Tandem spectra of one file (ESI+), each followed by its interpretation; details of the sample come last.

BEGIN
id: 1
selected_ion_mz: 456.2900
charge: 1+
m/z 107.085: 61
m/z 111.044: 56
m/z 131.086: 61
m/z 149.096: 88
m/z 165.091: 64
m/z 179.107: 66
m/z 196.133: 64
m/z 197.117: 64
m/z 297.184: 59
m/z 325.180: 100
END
Low-mass fragments fit 149.096 C10H13O+, 131.086 C10H11+, 111.044 C6H7O2+, 107.085 C8H11+. Eluted at 184 s.

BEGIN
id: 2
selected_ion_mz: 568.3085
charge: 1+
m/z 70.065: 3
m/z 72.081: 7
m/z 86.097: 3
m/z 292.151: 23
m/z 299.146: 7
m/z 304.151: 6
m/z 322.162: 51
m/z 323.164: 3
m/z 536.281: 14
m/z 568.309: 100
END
Low-mass fragments fit 86.097 C5H12N+, 72.081 C4H10N+, 70.065 C4H8N+. Tentative formulas, best first: C27H47NNaO10+ (score 0.16, explains 86%). Eluted at 165 s.

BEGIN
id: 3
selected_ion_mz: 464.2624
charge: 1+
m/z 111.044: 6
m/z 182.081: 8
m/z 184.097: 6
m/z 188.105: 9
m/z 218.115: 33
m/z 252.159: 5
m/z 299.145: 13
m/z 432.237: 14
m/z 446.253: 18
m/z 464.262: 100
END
Tentative composition C23H39NNaO7+. This ion alone may not settle the call. Eluted at 173 s.
Annotated peaks: 464.262 precursor; 446.253 C23H37NNaO6+ (loss of H2O); 432.237 C22H35NNaO6+ (loss of CH4O); 299.145 C13H24NaO6+; 252.159 C14H22NO3+; 218.115 C11H17NNaO2+; 188.105 C10H15NNaO+; 184.097 C9H14NO3+; 182.081 C9H12NO3+; 111.044 C6H7O2+

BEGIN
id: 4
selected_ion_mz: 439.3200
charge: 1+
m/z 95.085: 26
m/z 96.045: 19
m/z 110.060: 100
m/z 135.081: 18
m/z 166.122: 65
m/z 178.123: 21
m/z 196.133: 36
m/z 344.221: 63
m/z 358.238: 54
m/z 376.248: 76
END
The ion is C29H43O3+. This scan alone may not settle the call. Some main peaks are unassigned, so the spectrum may be mixed. Eluted at 178 s.

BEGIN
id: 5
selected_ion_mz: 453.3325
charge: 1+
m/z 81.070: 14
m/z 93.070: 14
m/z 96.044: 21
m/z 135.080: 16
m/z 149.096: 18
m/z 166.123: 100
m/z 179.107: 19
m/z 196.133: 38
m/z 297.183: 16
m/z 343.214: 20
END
Low-mass fragments fit 166.123 C10H16NO+, 149.096 C10H13O+, 135.080 C9H11O+, 96.044 C5H6NO+, 93.070 C7H9+, 81.070 C6H9+. Tentative formulas, best first: C25H45N2O5+ (score 0.27, explains 82%). Eluted at 188 s.

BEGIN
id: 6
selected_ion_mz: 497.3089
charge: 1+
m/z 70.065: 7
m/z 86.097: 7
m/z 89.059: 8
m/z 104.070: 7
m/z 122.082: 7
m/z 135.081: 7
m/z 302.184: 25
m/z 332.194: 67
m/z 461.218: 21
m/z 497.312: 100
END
Tentative composition C26H42N4NaO4+. Eluted at 171 s.
Annotated peaks: 497.312 precursor; 332.194 C16H27N3NaO3+; 302.184 C15H25N3NaO2+; 135.081 C9H11O+; 122.082 C4H12NO3+; 104.070 C4H10NO2+; 86.097 C5H12N+; 70.065 C4H8N+

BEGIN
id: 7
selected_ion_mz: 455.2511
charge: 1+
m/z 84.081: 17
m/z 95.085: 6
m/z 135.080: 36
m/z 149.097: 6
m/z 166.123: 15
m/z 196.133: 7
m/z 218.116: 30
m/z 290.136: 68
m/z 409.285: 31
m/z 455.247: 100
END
Low-mass fragments fit 166.123 C10H16NO+, 149.097 C10H13O+, 135.080 C9H11O+, 95.085 C7H11+, 84.081 C5H10N+. Eluted at 180 s.

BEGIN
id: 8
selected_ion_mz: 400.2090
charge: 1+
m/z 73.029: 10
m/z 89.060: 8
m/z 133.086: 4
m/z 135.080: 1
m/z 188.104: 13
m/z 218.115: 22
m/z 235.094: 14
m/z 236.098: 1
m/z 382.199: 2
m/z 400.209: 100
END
Tentative composition C21H31NNaO5+. Eluted at 173 s.
Annotated peaks: 400.209 precursor; 382.199 C21H29NNaO4+ (loss of H2O); 235.094 C11H16NaO4+; 218.115 C11H17NNaO2+; 188.104 C10H15NNaO+; 135.080 C9H11O+; 73.029 C3H5O2+

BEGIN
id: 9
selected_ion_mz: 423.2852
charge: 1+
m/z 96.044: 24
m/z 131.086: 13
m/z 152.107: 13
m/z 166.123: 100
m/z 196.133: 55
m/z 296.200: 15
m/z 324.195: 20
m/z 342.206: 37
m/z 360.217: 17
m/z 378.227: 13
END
Tentative composition C23H39N2O5+. Eluted at 173 s.
Annotated peaks: 378.227 C21H32NO5+ (loss of C2H7N); 360.217 C21H30NO4+ (loss of C2H9NO); 342.206 C21H28NO3+ (loss of C2H11NO2); 324.195 C21H26NO2+ (loss of C2H13NO3); 296.200 C20H26NO+; 196.133 C11H18NO2+; 166.123 C10H16NO+; 152.107 C9H14NO+; 131.086 C10H11+; 96.044 C5H6NO+

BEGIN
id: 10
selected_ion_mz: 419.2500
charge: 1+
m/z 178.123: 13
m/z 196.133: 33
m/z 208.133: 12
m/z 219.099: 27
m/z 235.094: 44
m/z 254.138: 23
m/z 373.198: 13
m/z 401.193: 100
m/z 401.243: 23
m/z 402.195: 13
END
Unassigned. Eluted at 172 s.

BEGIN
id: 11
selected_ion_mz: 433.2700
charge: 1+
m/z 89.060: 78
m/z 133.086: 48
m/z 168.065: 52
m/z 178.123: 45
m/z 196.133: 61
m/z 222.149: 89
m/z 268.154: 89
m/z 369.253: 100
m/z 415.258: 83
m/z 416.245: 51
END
Tentative composition C24H37N2O5+. Eluted at 180 s.
Annotated peaks: 415.258 C24H35N2O4+ (loss of H2O); 369.253 C23H33N2O2+ (loss of CH2O2 + H2O); 268.154 C14H22NO4+; 222.149 C13H20NO2+; 196.133 C11H18NO2+; 178.123 C11H16NO+; 168.065 C8H10NO3+

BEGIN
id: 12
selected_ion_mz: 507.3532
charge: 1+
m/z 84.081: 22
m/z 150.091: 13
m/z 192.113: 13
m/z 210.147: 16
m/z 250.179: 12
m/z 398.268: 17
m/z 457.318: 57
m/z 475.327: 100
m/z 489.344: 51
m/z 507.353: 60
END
Ion C27H47N4O5+, likely [M+H]+ of C27H46N4O5; structure open. Eluted at 163 s.
Annotated peaks: 507.353 precursor; 489.344 C27H45N4O4+ (loss of H2O); 475.327 C26H43N4O4+ (loss of CH4O); 457.318 C26H41N4O3+ (loss of CH6O2); 398.268 C25H36NO3+; 250.179 C15H24NO2+; 210.147 C10H18N4O+•; 192.113 C10H14N3O+; 150.091 C9H12NO+; 84.081 C5H10N+

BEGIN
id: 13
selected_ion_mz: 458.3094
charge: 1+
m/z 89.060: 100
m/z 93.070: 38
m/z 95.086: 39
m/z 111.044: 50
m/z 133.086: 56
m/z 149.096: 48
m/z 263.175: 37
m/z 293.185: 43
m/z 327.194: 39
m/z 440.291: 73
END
Low-mass fragments fit 149.096 C10H13O+, 133.086 C6H13O3+, 111.044 C6H7O2+, 95.086 C7H11+, 93.070 C7H9+, 89.060 C4H9O2+. Eluted at 174 s.

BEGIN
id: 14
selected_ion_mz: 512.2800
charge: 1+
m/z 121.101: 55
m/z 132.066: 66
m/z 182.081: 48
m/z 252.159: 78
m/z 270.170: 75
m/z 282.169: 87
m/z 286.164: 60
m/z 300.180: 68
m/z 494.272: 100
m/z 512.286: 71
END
Low-mass fragments fit 132.066 C5H10NO3+, 121.101 C9H13+. Tentative formulas, best first: C24H43NNaO9+ (score 0.27, explains 95%). Eluted at 178 s.

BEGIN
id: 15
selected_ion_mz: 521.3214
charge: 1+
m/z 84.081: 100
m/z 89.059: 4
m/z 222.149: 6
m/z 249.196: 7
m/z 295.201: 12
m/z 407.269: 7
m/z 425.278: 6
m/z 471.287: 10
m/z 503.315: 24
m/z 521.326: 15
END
Low-mass fragments fit 84.081 C5H10N+. Tentative formulas, best first: C28H45N2O7+ (score 0.19, explains 75%). Eluted at 176 s.

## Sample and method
Source given for the study: environmental samples
Mass spectrometer: Q Exactive
Preparation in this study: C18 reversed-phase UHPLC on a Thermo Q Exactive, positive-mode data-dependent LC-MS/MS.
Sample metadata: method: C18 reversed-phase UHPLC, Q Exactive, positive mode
Study: EMP 500 Metabolomics
